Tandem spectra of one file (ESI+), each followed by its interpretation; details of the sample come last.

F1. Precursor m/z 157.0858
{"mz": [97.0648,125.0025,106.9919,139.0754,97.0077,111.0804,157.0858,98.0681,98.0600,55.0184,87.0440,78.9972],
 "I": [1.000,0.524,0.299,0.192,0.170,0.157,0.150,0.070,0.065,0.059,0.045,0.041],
 "label": ["C6H9O+","","","C8H11O2+","","C7H11O+","precursor","","","C3H3O+","C4H7O2+",""]}
Which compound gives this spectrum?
Ion C8H13O3+, likely [M+H]+ of C8H12O3; structure open. A better scan would help confirm this. Observed at 52 s.
Candidates for C8H12O3 [M+H]+, with the chance of each: 6-(2-oxopropyl)oxan-2-one, CC(=O)CC1CCCC(=O)O1: 0.13; 5-butanoyloxolan-2-one, CCCC(=O)C1CCC(=O)O1: 0.07; 3-(3-oxobutyl)oxolan-2-one, CC(=O)CCC1CCOC1=O: 0.03; something else: 0.77

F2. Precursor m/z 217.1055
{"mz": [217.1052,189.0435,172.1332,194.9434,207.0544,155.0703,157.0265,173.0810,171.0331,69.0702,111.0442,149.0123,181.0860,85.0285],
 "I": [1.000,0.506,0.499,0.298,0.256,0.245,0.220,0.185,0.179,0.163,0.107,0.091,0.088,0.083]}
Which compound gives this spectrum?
Ion formula probably C9H14N4NaO+. A better scan would help confirm this. Much of the strong signal is not assigned to this ion. Observed at 53 s.

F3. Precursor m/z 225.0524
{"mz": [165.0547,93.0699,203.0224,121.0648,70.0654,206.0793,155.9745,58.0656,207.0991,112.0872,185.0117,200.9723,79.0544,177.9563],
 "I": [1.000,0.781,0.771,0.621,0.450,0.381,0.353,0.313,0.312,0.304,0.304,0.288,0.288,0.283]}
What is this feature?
Small ions: 79.0544 C6H7+, 70.0654 C4H8N+, 58.0656 C3H8N+. Formula: undetermined. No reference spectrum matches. Observed at 53 s.

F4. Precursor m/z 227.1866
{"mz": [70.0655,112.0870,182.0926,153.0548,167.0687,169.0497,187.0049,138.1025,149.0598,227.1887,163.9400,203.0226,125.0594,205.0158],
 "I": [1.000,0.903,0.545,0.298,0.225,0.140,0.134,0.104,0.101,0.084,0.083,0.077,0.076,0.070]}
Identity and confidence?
Small ions: 70.0655 C4H8N+. Formula: undetermined. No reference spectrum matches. Observed at 55 s.

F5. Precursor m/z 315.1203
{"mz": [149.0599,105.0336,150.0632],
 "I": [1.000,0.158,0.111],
 "label": ["C9H9O2+","C7H5O+",""]}
Identity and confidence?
Tentatively Diethylene glycol dibenzoate, O=C(OCCOCCOC(=O)c1ccccc1)c1ccccc1 (C18H18O5, [M+H]+). A better scan would help confirm this. Observed at 55 s.
Candidates for C18H18O5 [M+H]+, with the chance of each: Diethylene glycol dibenzoate, O=C(OCCOCCOC(=O)c1ccccc1)c1ccccc1: 0.67; something else: 0.33

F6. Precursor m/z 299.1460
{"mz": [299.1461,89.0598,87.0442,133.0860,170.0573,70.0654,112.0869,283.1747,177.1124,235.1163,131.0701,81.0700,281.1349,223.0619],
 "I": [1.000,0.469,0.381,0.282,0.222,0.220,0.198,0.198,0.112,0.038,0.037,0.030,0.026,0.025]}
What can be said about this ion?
Small ions: 89.0598 C4H9O2+, 87.0442 C4H7O2+, 81.0700 C6H9+, 70.0654 C4H8N+. Formula: undetermined. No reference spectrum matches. Observed at 55 s.

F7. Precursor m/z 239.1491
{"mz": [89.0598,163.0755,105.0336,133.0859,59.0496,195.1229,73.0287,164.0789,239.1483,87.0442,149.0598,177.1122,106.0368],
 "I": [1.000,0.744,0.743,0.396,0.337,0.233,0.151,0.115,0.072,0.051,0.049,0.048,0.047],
 "label": ["C4H9O2+","","C7H5O+","C6H13O3+","C3H7O+","C8H19O5+","C3H5O2+","","precursor","C4H7O2+","","C8H17O4+",""]}
What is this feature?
[M+H]+ of C10H22O6; a weak lead is pentaethylene glycol, OCCOCCOCCOCCOCCO or something close to it. Class: Organooxygen compounds. Observed at 55 s.
Candidates for C10H22O6 [M+H]+, with the chance of each: pentaethylene glycol, OCCOCCOCCOCCOCCO: 0.27; something else: 0.73

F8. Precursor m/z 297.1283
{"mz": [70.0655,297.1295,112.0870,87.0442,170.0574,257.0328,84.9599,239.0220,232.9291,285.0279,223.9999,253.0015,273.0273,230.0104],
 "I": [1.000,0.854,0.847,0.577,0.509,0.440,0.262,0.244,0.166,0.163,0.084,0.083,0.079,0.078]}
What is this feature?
Small ions: 87.0442 C4H7O2+, 70.0655 C4H8N+. Formula: undetermined. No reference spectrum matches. Observed at 56 s.

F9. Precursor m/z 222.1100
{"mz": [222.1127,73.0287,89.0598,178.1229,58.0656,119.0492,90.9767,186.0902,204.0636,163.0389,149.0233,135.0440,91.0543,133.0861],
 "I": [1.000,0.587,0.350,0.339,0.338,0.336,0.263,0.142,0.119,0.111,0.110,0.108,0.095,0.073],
 "label": ["precursor","C3H5O2+","","C11H16NO+","C3H8N+","C8H7O+","","C12H12NO+","","C9H7O3+","C8H5O3+","C8H7O2+","C7H7+",""]}
Annotation?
Ion C12H16NO3+, likely [M+H]+ of C12H15NO3; structure open. Observed at 57 s.

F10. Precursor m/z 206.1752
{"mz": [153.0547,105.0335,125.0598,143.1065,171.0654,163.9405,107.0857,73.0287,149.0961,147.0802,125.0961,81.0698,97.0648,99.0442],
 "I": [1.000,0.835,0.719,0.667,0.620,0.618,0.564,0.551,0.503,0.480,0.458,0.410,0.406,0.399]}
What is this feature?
Ion C10H24NO3+, likely [M+NH4]+ of C10H20O3; structure open. Observed at 57 s.

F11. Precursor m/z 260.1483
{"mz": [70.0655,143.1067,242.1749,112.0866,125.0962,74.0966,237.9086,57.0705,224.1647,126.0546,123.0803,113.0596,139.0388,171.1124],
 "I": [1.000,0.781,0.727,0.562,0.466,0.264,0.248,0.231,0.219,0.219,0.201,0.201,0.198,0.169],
 "label": ["C4H8N+","C8H15O2+","","","C8H13O+","C4H12N+","","C4H9+","","C6H8NO2+","C8H11O+","C6H9O2+","C7H7O3+",""]}
Best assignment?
Ion formula probably C12H22NO5+. Observed at 57 s.

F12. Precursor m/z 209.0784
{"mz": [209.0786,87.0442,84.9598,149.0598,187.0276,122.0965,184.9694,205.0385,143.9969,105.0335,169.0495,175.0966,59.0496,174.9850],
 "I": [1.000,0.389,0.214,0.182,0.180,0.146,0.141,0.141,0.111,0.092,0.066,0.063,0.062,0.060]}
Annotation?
Composition C9H14NaO4+; not identified further. Another ion of the same compound would help confirm this. Observed at 59 s.

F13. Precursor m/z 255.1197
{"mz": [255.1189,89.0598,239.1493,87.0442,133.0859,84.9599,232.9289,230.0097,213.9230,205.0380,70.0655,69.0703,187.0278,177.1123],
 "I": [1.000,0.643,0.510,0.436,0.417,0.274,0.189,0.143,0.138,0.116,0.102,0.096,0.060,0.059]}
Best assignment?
Small ions: 89.0598 C4H9O2+, 87.0442 C4H7O2+, 69.0703 C5H9+. Formula: undetermined. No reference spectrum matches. Observed at 59 s.

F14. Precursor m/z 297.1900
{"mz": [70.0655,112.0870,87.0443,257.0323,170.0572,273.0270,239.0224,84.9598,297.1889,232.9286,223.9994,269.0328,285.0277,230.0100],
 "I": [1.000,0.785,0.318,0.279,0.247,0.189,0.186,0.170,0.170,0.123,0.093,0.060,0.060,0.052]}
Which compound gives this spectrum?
Small ions: 87.0443 C4H7O2+, 70.0655 C4H8N+. Formula: undetermined. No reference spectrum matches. Observed at 59 s.

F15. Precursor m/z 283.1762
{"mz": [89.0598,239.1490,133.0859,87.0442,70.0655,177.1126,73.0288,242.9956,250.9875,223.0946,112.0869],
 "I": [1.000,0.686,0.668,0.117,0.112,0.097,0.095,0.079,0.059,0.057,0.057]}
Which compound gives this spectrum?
Small ions: 89.0598 C4H9O2+, 73.0288 C3H5O2+, 70.0655 C4H8N+. Formula candidates: C13H23N4O3+ (87% of fragment height). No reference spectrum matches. Observed at 59 s.

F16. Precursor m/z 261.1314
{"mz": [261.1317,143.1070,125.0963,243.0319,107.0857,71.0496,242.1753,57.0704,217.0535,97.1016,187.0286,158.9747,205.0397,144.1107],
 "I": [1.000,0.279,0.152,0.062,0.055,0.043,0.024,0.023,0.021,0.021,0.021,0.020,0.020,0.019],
 "label": ["precursor","C8H15O2+","C8H13O+","","C8H11+","C4H7O+","","C4H9+","","C7H13+","","","",""]}
What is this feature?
Tentatively pentaethylene glycol, OCCOCCOCCOCCOCCO (C10H22O6, [M+Na]+). Another ion of the same compound would help confirm this. Observed at 60 s.

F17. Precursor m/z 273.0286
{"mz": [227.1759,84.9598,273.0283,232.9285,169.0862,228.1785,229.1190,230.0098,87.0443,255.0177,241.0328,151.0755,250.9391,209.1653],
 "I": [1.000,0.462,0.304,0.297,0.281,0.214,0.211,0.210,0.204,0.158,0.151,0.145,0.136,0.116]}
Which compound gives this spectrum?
Precursor loses H2O to 255.0177. Small ions: 87.0443 C4H7O2+. Formula: undetermined. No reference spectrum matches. Observed at 60 s.

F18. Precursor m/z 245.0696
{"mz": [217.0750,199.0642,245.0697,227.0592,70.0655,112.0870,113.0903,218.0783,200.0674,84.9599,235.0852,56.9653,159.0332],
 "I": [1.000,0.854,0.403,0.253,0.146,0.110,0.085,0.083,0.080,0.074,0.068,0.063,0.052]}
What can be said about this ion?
Likely metal adduct ion. Observed at 61 s.

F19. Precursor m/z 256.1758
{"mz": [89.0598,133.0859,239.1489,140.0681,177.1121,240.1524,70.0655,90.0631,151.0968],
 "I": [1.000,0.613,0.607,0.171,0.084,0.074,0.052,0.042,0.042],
 "label": ["C4H9O2+ (piece *CCOCCO)","C6H13O3+ (piece *CCOCCOCCO)","C10H23O6+","","C8H17O4+ (piece *CCOCCOCCOCCO)","","","","C6H15O4+ (piece *OCCOCCOCCO)"]}
What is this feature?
[M+NH4]+ of C10H22O6, probably pentaethylene glycol, OCCOCCOCCOCCOCCO. Class: Organooxygen compounds. Observed at 62 s.
Candidates for C10H22O6 [M+NH4]+, with the chance of each: pentaethylene glycol, OCCOCCOCCOCCOCCO: 0.90; something else: 0.10

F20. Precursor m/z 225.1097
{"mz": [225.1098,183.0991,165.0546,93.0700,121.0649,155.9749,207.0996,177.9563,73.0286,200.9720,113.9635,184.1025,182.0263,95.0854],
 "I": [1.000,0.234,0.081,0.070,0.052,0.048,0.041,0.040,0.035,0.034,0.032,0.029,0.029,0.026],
 "label": ["precursor","C8H16NaO3+","","C7H9+","C8H9O+","","C10H16NaO3+","","C3H5O2+","","","","","C7H11+"]}
Identity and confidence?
Ion C10H18NaO4+, likely [M+Na]+ of C10H18O4; structure open. A better scan would help confirm this. Observed at 62 s.

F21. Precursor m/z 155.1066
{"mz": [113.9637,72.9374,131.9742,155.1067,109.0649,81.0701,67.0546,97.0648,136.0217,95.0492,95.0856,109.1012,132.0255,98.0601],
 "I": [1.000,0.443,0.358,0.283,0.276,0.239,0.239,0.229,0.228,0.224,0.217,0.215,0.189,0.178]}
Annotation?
Ion C9H15O2+, likely [M+H]+ of C9H14O2; structure open. Much of the strong signal is not assigned to this ion. Observed at 63 s.

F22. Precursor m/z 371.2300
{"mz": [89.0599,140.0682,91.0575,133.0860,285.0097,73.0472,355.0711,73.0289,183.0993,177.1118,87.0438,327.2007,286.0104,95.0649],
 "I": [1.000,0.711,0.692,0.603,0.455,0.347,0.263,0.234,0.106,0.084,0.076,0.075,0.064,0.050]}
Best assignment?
Tentatively Octaethylene glycol, OCCOCCOCCOCCOCCOCCOCCOCCO (C16H34O9, [M+H]+). Much of the strong signal is not assigned to this ion. Observed at 63 s.

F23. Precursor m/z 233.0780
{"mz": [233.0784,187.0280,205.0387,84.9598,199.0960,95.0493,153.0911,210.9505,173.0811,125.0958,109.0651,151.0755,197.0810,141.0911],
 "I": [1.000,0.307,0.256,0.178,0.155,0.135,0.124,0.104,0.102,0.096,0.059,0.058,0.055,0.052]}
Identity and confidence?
Ion formula probably C11H14NaO4+. A better scan would help confirm this. Observed at 64 s.

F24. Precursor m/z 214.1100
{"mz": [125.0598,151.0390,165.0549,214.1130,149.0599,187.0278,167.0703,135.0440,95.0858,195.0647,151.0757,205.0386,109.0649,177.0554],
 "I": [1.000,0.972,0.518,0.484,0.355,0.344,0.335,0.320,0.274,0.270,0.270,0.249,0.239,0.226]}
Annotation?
Small ions: 95.0858 C7H11+. Formula: undetermined. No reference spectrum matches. Observed at 65 s.

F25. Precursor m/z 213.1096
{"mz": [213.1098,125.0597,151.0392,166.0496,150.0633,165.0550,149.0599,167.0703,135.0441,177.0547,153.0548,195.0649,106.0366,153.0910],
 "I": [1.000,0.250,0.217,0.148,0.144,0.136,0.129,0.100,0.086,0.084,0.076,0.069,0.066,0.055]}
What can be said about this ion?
Ion formula probably C9H18NaO4+. The call may need more than this one scan. Observed at 65 s.

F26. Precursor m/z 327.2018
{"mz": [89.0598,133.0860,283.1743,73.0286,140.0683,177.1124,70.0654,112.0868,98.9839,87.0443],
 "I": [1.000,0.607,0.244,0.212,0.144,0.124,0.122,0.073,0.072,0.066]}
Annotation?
Small ions: 89.0598 C4H9O2+, 87.0443 C4H7O2+, 73.0286 C3H5O2+, 70.0654 C4H8N+. Formula candidates: C15H27N4O4+ (77% of fragment height). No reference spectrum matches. Observed at 66 s.

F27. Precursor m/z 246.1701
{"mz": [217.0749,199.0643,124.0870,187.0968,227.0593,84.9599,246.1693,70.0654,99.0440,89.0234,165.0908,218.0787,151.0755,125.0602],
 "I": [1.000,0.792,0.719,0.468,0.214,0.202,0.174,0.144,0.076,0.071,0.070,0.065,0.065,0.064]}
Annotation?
Ion C12H24NO4+, likely [M]+ of C12H24NO4; structure open. Observed at 67 s.

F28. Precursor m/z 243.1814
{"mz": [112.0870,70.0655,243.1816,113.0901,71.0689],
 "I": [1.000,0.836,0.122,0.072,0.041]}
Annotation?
Small ions: 70.0655 C4H8N+. Formula candidates: C11H23N4O2+ (74% of fragment height). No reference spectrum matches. Observed at 67 s.

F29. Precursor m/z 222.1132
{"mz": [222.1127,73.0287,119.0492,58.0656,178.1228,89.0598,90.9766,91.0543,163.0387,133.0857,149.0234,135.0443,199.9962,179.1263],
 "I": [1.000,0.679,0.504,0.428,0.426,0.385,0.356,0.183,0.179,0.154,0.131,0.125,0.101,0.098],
 "label": ["precursor","C3H5O2+","C8H7O+","C3H8N+","C11H16NO+","","","C7H7+","C9H7O3+","","C8H5O3+","C8H7O2+","",""]}
Annotation?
Ion formula probably C12H16NO3+. Observed at 67 s.

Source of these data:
Organism or sample type: Homo sapiens
Mass spectrometer: Q Exactive
Method: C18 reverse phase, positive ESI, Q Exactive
Extract: ethanol-water (9:1)
Material: oral cavity swab
Time: day 6
